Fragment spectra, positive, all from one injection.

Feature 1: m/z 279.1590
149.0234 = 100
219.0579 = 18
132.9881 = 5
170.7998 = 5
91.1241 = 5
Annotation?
Likely formula C16H22O4 ([M+H]+, ion C16H23O4+). Class: Benzene and substituted derivatives. Confidence 0.79. Retention 0.1 min.
Assigned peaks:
149.0234 C8H5O3+ (C8H18O lost)
Chance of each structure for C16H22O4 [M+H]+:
Diisobutyl phthalate, CC(C)COC(=O)c1ccccc1C(=O)OCC(C)C: 30%
Dibutyl phthalate, CCCCOC(=O)c1ccccc1C(=O)OCCCC: 6%
Octyl hydrogen phthalate, CCCCCCCCOC(=O)c1ccccc1C(=O)O: 6%
other: 58%

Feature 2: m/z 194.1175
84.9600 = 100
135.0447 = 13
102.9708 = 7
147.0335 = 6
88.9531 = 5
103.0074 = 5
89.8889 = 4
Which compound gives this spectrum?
Tentative composition C11H16NO2+. Much of the strong signal is not assigned to this ion. Retention 0.5 min.

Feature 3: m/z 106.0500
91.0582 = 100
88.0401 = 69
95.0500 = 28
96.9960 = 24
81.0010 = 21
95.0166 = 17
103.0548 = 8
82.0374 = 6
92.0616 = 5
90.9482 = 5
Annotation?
Ion formula C3H8NO3+; adduct and structure open. Much of the strong signal is not assigned to this ion. Retention 0.6 min.

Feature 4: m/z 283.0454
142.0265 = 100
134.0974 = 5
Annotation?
Possibly a dimer of the ion at 142.0265. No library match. Formula candidates: C12H11O8+, score 0.51. The first would be C12H10O8 as [M+H]+. Retention 0.6 min.

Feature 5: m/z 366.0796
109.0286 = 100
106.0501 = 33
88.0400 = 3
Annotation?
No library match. Formula candidates: C14H17NNaO9+, score 0.46; C20H16NO4S+, score 0.39; C9H21NO12P+, score 0.14. By mass alone: 109.0286 C6H5O2+, 106.0501 C3H8NO3+. Retention 0.7 min.

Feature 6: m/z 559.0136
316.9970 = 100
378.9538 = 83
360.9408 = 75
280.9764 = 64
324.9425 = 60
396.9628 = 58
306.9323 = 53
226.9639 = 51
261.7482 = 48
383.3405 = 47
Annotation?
Reads as inorganic or metal-containing ion. Confidence 0.65. Retention 0.8 min.

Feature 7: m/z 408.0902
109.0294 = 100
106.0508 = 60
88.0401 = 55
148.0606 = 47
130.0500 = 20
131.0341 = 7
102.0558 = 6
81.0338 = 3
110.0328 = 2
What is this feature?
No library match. No confident formula. By mass alone: 131.0341 C5H7O4+, 130.0500 C5H8NO3+. Retention 0.8 min.

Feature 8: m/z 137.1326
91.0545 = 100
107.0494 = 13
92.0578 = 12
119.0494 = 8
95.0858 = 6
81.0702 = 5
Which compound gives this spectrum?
Ion formula C10H17+; adduct and structure open. Much of the strong signal is not assigned to this ion. Retention 0.8 min.

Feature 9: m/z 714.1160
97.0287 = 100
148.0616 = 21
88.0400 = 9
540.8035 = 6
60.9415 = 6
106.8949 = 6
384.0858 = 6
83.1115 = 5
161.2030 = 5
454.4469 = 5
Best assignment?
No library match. No confident formula. By mass alone: 97.0287 C5H5O2+, 88.0400 C3H6NO2+. Retention 0.8 min.

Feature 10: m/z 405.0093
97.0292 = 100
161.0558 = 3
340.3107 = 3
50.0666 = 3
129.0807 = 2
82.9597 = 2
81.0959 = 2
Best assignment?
[M+H]+ of C9H14N2O12P2; best candidate, uncertain: Uridine 5'-diphosphate, O=c1ccn(C2OC(COP(=O)(O)OP(=O)(O)O)C(O)C2O)c(=O)[nH]1. Class: Pyrimidine nucleotides. Confidence 0.65. Retention 0.8 min.
Assigned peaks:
97.0292 C5H5O2+
Chance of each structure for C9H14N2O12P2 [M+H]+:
Uridine 5'-diphosphate, O=c1ccn(C2OC(COP(=O)(O)OP(=O)(O)O)C(O)C2O)c(=O)[nH]1: 65%
O=c1ccn(C2OC(COP(=O)(O)O)C(OP(=O)(O)O)C2O)c(=O)[nH]1: 11%
O=c1cc(P(=O)(O)O)n(C2OC(COP(=O)(O)O)C(O)C2O)c(=O)[nH]1: 5%
other: 19%

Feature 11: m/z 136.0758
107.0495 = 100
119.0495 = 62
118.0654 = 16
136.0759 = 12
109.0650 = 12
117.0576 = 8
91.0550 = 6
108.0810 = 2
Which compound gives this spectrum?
Ion formula C8H10NO+; adduct and structure open. This scan alone may not settle the call. Confidence 0.98. Retention 0.9 min.
Assigned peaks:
136.0759 C8H10NO+ (precursor)
119.0495 C8H7O+ (NH3 lost)
118.0654 C8H8N+ (H2O lost)
109.0650 C7H9O+ (HCN lost)
107.0495 C7H7O+ (CH3N lost)
91.0550 C7H7+ (CH3NO lost)

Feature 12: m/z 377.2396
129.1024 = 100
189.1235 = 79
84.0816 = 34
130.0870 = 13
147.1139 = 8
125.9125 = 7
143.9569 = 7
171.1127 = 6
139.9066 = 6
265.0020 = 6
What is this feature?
Tentative composition C16H33N4O6+. Confidence 0.70. Retention 0.9 min.
Assigned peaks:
189.1235 C8H17N2O3+ (C8H16N2O3 lost)
171.1127 C8H15N2O2+
147.1139 C6H15N2O2+
130.0870 C6H12NO2+
129.1024 C6H13N2O+
84.0816 C5H10N+

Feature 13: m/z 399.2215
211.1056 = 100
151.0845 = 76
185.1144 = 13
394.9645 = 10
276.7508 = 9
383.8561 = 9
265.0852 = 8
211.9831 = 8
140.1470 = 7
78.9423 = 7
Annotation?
Tentative composition C16H32N4NaO6+. Confidence 0.51. Retention 0.9 min.
Assigned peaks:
211.1056 C8H16N2NaO3+ (C8H16N2O3 lost)
185.1144 C8H18NaO3+
151.0845 C6H12N2NaO+

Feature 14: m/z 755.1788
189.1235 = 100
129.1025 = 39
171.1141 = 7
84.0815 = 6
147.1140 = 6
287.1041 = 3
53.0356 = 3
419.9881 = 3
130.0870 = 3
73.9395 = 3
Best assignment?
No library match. No confident formula. By mass alone: 129.1025 C6H13N2O+, 84.0815 C5H10N+. Retention 0.9 min.

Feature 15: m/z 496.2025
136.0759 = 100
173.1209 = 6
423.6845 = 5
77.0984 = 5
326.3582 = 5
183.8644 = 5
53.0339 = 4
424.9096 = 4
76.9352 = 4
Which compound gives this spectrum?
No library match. Formula candidates: C20H34NO13+, score 0.53. The first would be C20H30O13 as [M+NH4]+. By mass alone: 136.0759 C8H10NO+. Retention 0.9 min.

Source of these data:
Acquired on: Thermo Fusion
Sample: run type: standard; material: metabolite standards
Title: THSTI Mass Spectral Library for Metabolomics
